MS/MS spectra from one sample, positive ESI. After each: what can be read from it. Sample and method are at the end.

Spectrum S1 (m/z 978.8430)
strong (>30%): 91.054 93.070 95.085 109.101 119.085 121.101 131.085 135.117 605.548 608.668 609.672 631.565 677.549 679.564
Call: Main product ions: 608.668 C41H86NO+, 109.101 C8H13+, 95.085 C7H11+. Best ion formula, uncertain: C63H112NO6+. Class: Glycerolipids. Estimated probability 0.65. It comes off at 4275 s.

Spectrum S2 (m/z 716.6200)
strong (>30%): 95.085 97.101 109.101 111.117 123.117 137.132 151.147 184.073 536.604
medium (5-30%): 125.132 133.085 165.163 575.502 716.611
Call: Small ions: 123.117 C9H15+, 111.117 C8H15+, 109.101 C8H13+, 97.101 C7H13+, 95.085 C7H11+. Tentative formulas, best first: C45H82NO5+ 0.38. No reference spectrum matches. It comes off at 4281 s.

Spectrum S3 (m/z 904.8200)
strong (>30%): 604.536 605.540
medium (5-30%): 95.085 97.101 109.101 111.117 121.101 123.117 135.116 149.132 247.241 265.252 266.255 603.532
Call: Best ion formula, uncertain: C57H108NO6+. What was isolated is the M+2 isotope of that ion. Estimated probability 0.77. It comes off at 4270 s.

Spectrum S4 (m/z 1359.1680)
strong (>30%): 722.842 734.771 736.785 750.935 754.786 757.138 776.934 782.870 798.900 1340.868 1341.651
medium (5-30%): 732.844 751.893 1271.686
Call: Best ion formula, uncertain: C94H152NO4+. Another ion of the same compound would help confirm this. Some main peaks are unassigned, so the spectrum may be mixed. It comes off at 4272 s.

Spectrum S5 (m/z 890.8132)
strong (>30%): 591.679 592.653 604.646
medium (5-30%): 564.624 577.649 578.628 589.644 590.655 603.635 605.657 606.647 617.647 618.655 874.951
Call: Fragments: 618.655 C42H84NO+, 605.657 C42H85O+, 591.679 C42H87+, 590.655 C41H84N+. Best ion formula, uncertain: C56H108NO6+. Estimated probability 0.63. It comes off at 4285 s.

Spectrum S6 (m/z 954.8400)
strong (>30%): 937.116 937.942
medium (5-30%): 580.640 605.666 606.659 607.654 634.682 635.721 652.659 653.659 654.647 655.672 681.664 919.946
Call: Best ion formula, uncertain: C61H112NO6+. A better scan would help confirm this. Some main peaks are unassigned, so the spectrum may be mixed. It comes off at 4278 s.

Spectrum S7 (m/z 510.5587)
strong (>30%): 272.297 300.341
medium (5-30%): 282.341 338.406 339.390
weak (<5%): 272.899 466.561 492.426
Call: Composition C34H72NO+; not identified further. A better scan would help confirm this. It comes off at 4273 s.

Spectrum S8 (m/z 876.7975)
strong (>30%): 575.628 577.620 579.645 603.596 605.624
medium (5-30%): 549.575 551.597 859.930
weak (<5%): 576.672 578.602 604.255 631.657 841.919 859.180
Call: Assigned ions: 605.624 C41H81O2+, 579.645 C40H83O+. Best ion formula, uncertain: C55H106NO6+. It comes off at 4288 s.

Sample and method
Organism: Homo sapiens
Instrument: LTQ Orbitrap Velos
Study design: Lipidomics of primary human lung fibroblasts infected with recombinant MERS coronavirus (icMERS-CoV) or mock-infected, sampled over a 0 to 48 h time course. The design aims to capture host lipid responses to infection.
Preparation in this study: MPLEx chloroform/methanol extraction of cells, lipid (organic) phase dried; LC-MS/MS lipidomics in positive mode on a C18 HSS T3 column, LTQ Orbitrap Velos.
Run details: time: 36 h; material: primary lung fibroblasts; treatment: icMERS-CoV infection; method: lipidomics LC-MS/MS, HSST3 column, positive mode
Study: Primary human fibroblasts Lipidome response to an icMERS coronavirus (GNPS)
